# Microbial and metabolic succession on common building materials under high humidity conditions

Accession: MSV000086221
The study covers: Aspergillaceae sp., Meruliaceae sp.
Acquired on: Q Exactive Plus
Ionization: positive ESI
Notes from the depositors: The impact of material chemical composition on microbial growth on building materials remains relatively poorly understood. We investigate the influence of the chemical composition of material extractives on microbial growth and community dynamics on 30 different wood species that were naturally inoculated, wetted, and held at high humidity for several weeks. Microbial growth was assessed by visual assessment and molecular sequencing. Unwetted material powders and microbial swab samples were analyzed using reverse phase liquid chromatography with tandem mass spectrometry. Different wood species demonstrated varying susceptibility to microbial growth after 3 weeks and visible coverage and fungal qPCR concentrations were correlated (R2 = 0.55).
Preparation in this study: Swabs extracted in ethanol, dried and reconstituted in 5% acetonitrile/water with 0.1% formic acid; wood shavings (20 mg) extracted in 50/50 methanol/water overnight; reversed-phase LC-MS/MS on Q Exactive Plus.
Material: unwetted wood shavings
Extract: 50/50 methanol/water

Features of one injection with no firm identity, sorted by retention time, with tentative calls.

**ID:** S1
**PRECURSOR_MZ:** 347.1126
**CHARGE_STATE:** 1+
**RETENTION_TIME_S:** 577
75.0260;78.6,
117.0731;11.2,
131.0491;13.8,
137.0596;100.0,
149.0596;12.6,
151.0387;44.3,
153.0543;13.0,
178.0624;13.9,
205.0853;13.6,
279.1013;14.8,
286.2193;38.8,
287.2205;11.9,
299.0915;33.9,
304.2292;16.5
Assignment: Ion C18H19O7+, likely [M+H]+ of C18H18O7; structure open.
Peaks: 131.0491 C9H7O+; 137.0596 C8H9O2+; 149.0596 C9H9O2+; 151.0387 C8H7O3+; 153.0543 C8H9O3+; 178.0624 C10H10O3+•; 205.0853 C12H13O3+; 299.0915 C17H15O5+

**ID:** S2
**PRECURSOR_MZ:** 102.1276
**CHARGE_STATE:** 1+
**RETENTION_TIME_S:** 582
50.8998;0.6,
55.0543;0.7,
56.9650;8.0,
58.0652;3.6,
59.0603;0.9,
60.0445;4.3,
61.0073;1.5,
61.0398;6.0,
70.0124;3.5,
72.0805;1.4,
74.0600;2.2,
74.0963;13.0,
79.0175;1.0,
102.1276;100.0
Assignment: [M+H]+ of C6H15N; best candidate, uncertain: Triethylamine, CCN(CC)CC.

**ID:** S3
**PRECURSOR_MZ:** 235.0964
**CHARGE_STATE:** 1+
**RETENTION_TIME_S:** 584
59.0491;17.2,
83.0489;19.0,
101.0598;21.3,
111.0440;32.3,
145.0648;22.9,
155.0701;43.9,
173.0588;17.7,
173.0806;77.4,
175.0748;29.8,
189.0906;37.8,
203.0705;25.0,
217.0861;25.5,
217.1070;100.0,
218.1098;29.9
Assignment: Ion C13H15O4+, likely [M+H]+ of C13H14O4; structure open. A better scan would help confirm this.
Peaks: 59.0491 C3H7O+; 83.0489 C5H7O+; 101.0598 C5H9O2+; 111.0440 C6H7O2+; 145.0648 C10H9O+; 155.0701 C8H11O3+; 173.0588 C11H9O2+; 175.0748 C11H11O2+; 189.0906 C12H13O2+; 203.0705 C12H11O3+; 217.0861 C13H13O3+

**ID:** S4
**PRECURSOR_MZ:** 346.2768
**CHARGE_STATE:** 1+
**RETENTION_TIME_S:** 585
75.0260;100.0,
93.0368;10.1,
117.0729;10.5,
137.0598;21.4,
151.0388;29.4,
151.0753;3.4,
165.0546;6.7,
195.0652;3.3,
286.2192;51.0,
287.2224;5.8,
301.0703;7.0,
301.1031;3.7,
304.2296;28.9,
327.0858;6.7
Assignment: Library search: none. Tentative formulas, best first: C19H40NO2S+ (score 0.10, explains 62%). Neutral losses: C3H6 to 304.2296.

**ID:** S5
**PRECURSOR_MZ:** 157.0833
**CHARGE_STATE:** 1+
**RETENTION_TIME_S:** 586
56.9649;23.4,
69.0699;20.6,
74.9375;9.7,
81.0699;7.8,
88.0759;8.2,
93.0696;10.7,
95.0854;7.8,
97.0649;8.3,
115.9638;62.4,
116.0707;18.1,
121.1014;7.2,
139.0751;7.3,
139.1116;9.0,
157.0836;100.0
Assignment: Tentative composition C6H14NaO3+. This spectrum alone may not be enough to confirm it.

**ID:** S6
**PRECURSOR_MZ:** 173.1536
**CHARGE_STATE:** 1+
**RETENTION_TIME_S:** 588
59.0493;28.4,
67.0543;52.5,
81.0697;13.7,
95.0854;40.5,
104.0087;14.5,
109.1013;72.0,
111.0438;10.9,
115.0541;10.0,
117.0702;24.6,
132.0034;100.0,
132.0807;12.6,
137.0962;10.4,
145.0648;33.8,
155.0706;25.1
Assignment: Ion C10H21O2+, likely [M+H]+ of C10H20O2; structure open.

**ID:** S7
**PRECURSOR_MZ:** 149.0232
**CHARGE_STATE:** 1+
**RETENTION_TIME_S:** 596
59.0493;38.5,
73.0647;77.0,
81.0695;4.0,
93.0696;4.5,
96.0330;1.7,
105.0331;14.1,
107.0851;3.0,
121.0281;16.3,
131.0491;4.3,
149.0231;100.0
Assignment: Tentative composition C8H5O3+. This spectrum alone may not be enough to confirm it.

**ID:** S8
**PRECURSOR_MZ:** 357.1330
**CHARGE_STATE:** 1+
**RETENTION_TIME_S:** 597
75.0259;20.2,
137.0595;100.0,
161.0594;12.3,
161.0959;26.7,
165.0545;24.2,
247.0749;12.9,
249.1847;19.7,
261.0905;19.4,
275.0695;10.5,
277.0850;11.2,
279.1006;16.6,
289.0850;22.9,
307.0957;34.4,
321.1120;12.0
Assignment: Ion C20H21O6+, likely [M+H]+ of C20H20O6; structure open.
Peaks: 137.0595 C8H9O2+; 161.0594 C10H9O2+; 161.0959 C11H13O+; 165.0545 C9H9O3+; 247.0749 C17H11O2+; 261.0905 C18H13O2+; 275.0695 C18H11O3+; 277.0850 C18H13O3+; 279.1006 C18H15O3+; 289.0850 C19H13O3+; 307.0957 C19H15O4+; 321.1120 C20H17O4+
Chance of each structure for C20H20O6 [M+H]+: Balanophonin, COc1cc(C2Oc3c(OC)cc(C=CC=O)cc3C2CO)ccc1O (0.35); Melianoninol, COc1ccc2c(c1)C(CO)C(c1cc(O)c(C=CC=O)cc1OC)O2 (0.06); not listed (0.59)

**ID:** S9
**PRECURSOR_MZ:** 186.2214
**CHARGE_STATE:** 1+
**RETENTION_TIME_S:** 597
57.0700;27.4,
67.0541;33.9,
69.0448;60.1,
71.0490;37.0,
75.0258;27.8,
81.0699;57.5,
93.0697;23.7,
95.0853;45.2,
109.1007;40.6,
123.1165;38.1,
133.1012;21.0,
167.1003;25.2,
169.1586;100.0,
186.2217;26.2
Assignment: Tentative composition C12H28N+. Some main peaks are unassigned, so the spectrum may be mixed.

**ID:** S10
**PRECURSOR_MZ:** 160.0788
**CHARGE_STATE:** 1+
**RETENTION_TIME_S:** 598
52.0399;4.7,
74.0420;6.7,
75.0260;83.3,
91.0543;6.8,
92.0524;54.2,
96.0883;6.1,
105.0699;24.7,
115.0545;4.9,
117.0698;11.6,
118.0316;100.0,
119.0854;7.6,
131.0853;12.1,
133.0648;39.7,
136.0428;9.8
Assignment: Tentative composition C7H14NOS+.
Peaks: 75.0260 C3H7S+; 91.0543 C7H7+; 92.0524 C3H10NS+; 118.0316 C4H8NOS+

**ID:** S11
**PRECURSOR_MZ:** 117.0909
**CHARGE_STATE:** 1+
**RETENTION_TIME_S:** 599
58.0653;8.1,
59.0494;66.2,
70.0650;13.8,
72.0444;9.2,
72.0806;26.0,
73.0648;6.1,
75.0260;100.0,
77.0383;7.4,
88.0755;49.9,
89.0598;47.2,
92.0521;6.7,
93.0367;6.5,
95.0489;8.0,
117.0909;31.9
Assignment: The ion at 59.0494 would be the monomer if this is a proton-bound dimer. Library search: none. Formula: undetermined. Neutral losses: C2H4 to 89.0598. Low-mass fragments fit 89.0598 C4H9O2+, 88.0755 C4H10NO+, 72.0806 C4H10N+, 72.0444 C3H6NO+, 70.0650 C4H8N+, 59.0494 C3H7O+, 58.0653 C3H8N+.

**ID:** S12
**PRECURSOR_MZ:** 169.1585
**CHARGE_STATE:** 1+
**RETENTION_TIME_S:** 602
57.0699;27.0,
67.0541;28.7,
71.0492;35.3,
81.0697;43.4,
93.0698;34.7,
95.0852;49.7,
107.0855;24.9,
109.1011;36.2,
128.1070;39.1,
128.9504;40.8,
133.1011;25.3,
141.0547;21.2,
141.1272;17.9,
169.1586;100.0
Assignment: Ion C11H21O+, likely [M+H]+ of C11H20O; structure open.
Peaks: 57.0699 C4H9+; 67.0541 C5H7+; 71.0492 C4H7O+; 81.0697 C6H9+; 95.0852 C7H11+; 107.0855 C8H11+; 109.1011 C8H13+; 141.1272 C9H17O+; 169.1586 C11H21O+ precursor
Chance of each structure for C11H20O [M+H]+: 4,8-Dimethylnona-3,7-dien-2-ol, CC(C)=CCCC(C)=CC(C)O (0.06); 2-Methylisoborneol, CC1(O)CC2CCC1(C)C2(C)C (0.04); not listed (0.90)

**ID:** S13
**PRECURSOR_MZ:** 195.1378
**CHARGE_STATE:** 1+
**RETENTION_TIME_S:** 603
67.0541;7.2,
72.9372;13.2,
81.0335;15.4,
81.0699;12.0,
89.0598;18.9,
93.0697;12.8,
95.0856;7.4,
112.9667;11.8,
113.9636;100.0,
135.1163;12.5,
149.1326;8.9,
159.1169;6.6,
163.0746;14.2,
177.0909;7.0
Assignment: Ion C12H19O2+, likely [M+H]+ of C12H18O2; structure open. Some main peaks are unassigned, so the spectrum may be mixed.

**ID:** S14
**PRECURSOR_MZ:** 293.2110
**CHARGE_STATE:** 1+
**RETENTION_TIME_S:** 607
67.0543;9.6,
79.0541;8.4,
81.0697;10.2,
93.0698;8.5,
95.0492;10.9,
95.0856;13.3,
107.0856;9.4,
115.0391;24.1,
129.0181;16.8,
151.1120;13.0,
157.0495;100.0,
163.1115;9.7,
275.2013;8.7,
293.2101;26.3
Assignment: Composition C18H29O3+; not identified further. Some main peaks are unassigned, so the spectrum may be mixed.

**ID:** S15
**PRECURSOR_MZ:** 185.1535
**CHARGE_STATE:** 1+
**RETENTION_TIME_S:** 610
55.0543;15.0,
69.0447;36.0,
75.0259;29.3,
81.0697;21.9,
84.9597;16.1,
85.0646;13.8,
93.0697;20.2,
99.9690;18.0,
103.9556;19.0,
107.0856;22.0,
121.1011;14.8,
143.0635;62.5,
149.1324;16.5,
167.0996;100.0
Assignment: Ion C11H21O2+, likely [M+H]+ of C11H20O2; structure open. Some main peaks are unassigned, so the spectrum may be mixed.

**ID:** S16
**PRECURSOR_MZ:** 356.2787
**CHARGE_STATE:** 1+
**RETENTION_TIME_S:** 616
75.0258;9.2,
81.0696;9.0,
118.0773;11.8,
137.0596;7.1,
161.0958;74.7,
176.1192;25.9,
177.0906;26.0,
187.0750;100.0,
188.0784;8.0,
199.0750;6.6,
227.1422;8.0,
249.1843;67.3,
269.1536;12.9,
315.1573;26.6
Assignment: Composition C20H38NO4+; not identified further. A better scan would help confirm this.

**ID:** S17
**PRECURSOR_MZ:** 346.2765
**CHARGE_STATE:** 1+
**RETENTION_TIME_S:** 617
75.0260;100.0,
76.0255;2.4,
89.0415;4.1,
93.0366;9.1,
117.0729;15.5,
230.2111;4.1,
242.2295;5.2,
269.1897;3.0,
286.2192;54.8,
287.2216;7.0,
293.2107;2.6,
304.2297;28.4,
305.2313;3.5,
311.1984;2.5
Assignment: Tentative composition C19H40NO2S+. This ion alone may not settle the call.
Peaks: 75.0260 C3H7S+; 89.0415 C4H9S+; 93.0366 C3H9OS+; 117.0729 C6H13S+; 230.2111 C13H28NO2+; 286.2192 C16H32NOS+; 304.2297 C16H34NO2S+

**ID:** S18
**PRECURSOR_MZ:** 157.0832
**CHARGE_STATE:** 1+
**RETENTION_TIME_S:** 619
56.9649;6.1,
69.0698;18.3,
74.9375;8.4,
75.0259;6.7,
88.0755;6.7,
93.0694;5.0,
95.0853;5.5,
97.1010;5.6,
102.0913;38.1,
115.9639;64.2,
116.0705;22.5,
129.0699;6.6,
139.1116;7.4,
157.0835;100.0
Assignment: Tentative composition C6H14NaO3+. Some main peaks are unassigned, so the spectrum may be mixed.

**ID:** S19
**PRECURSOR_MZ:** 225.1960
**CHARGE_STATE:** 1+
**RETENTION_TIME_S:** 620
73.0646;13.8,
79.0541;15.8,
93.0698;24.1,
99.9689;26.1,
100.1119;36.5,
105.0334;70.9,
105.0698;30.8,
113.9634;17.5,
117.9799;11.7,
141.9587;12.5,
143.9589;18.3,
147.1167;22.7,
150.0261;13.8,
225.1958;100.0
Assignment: Tentative composition C13H25N2O+.
Peaks: 73.0646 C4H9O+; 79.0541 C6H7+; 93.0698 C7H9+; 100.1119 C6H14N+; 105.0334 C7H5O+; 105.0698 C8H9+; 147.1167 C11H15+; 225.1958 C13H25N2O+ precursor
Chance of each structure for C13H24N2O [M+H]+: Dicyclohexylurea, O=C(NC1CCCCC1)NC1CCCCC1 (0.34); not listed (0.66)

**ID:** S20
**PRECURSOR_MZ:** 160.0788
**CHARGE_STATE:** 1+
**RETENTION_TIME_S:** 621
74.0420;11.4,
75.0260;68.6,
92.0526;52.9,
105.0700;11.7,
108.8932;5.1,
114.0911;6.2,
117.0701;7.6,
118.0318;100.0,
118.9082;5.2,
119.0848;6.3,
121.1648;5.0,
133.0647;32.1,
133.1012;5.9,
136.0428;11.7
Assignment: Tentative composition C7H14NOS+.
Peaks: 75.0260 C3H7S+; 92.0526 C3H10NS+; 114.0911 C6H12NO+; 118.0318 C4H8NOS+

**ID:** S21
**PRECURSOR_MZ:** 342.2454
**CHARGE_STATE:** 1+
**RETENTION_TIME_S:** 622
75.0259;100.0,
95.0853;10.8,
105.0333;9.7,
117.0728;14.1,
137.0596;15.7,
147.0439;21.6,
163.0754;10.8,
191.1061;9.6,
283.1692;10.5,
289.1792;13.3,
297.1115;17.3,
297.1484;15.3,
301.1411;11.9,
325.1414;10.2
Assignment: Tentative composition C19H36NO2S+. A better scan would help confirm this.
Peaks: 75.0259 C3H7S+; 95.0853 C7H11+; 105.0333 C7H5O+; 117.0728 C6H13S+; 137.0596 C8H9O2+; 163.0754 C10H11O2+

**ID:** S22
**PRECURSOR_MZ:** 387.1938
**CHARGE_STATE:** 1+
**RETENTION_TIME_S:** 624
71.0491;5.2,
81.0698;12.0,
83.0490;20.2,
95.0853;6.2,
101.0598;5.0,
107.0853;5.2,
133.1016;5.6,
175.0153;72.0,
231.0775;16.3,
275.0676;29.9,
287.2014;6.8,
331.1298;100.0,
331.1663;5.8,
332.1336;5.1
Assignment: Tentative composition C21H27N2O5+.
Peaks: 71.0491 C4H7O+; 81.0698 C6H9+; 83.0490 C5H7O+; 95.0853 C7H11+; 101.0598 C5H9O2+; 107.0853 C8H11+; 133.1016 C10H13+; 231.0775 C12H11N2O3+; 287.2014 C19H27O2+; 331.1298 C17H19N2O5+; 331.1663 C18H23N2O4+

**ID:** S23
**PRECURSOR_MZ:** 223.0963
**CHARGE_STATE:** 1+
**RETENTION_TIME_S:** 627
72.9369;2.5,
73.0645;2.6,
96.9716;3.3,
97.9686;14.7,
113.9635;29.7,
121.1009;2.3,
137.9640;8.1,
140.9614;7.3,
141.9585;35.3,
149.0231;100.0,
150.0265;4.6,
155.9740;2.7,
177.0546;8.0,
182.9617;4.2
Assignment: [M+H]+ of C12H14O4; best candidate, uncertain: Diethyl phthalate, CCOC(=O)c1ccccc1C(=O)OCC.
Peaks: 149.0231 C8H5O3+; 177.0546 C10H9O3+
Chance of each structure for C12H14O4 [M+H]+: Diethyl phthalate, CCOC(=O)c1ccccc1C(=O)OCC (0.63); not listed (0.37)

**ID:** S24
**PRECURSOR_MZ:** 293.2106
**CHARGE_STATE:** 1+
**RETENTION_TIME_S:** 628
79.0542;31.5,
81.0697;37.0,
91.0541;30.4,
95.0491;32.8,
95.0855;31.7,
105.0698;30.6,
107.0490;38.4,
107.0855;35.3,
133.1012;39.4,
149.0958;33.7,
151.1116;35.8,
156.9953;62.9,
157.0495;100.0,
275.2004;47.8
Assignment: Composition C18H29O3+; not identified further.
Peaks: 79.0542 C6H7+; 81.0697 C6H9+; 91.0541 C7H7+; 95.0491 C6H7O+; 95.0855 C7H11+; 105.0698 C8H9+; 107.0490 C7H7O+; 107.0855 C8H11+; 133.1012 C10H13+; 149.0958 C10H13O+; 151.1116 C10H15O+; 275.2004 C18H27O2+
Chance of each structure for C18H28O3 [M+H]+: FA 18:4+1O, CCC=CCC1C(=O)C=CC1CCCCCCCC(=O)O (0.07); not listed (0.93)

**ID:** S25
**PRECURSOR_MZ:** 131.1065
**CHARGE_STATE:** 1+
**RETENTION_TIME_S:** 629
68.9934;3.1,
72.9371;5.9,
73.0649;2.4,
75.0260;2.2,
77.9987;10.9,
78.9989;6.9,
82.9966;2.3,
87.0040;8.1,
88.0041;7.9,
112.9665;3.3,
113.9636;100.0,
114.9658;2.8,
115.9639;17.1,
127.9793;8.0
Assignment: Tentative composition C7H15O2+. This spectrum alone may not be enough to confirm it. Some main peaks are unassigned, so the spectrum may be mixed.

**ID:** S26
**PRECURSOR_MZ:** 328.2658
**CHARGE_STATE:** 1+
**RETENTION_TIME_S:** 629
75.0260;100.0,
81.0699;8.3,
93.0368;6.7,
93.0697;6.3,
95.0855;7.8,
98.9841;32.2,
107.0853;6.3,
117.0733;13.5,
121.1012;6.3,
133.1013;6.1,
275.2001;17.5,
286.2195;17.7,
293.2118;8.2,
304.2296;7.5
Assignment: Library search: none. Formula: undetermined. Neutral losses: C3H6 to 286.2195. Low-mass fragments fit 121.1012 C9H13+, 107.0853 C8H11+, 95.0855 C7H11+, 93.0697 C7H9+, 81.0699 C6H9+.

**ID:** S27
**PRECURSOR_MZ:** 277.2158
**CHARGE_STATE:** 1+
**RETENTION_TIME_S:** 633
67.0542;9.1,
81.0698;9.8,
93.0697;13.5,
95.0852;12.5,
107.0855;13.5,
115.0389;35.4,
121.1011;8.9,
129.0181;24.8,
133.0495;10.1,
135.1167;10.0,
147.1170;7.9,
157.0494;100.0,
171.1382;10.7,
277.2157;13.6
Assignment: Composition C18H29O2+; not identified further. Some main peaks are unassigned, so the spectrum may be mixed.

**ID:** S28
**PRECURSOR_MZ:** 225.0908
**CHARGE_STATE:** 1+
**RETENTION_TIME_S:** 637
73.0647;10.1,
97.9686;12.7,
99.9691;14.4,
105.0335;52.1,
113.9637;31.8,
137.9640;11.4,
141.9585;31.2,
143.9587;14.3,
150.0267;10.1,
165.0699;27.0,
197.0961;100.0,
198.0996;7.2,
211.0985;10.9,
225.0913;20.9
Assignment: Tentative composition C15H13O2+.
Peaks: 105.0335 C7H5O+; 165.0699 C13H9+; 197.0961 C14H13O+; 225.0913 C15H13O2+ precursor

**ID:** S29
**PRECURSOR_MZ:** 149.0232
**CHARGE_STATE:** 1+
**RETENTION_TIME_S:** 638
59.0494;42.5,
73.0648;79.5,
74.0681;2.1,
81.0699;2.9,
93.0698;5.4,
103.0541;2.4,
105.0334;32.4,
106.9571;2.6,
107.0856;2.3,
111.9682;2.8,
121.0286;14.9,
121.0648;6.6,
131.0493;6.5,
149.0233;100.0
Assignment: Tentative composition C8H5O3+. May be an in-source fragment.
